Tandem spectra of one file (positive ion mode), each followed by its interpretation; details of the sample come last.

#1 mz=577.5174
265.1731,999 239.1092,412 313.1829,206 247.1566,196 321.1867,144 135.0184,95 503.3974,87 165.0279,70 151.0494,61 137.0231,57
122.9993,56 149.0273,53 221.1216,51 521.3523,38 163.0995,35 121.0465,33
Ion formula C37H69O4+; adduct and structure open. A better scan would help confirm this. Some main peaks are unassigned, so the spectrum may be mixed. RT 1716 s.

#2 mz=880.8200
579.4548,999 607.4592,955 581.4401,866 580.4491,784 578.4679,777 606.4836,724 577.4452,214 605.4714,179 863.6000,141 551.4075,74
Best ion formula, uncertain: C55H108NO6+. What was isolated is the M+2 isotope of that ion. RT 1719 s.

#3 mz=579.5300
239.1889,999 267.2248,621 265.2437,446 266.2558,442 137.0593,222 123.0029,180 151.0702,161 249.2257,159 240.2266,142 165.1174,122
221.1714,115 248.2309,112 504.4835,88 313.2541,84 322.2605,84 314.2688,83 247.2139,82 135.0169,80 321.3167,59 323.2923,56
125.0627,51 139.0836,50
Ion formula C37H71O4+; adduct and structure open. A better scan would help confirm this. Some main peaks are unassigned, so the spectrum may be mixed. RT 1716 s.

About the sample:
Organism: Homo sapiens
Mass spectrometer: LTQ Velos ETD
Clinical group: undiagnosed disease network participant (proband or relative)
Material: blood plasma
Method: LC-MS/MS lipidomics, positive mode
Dataset: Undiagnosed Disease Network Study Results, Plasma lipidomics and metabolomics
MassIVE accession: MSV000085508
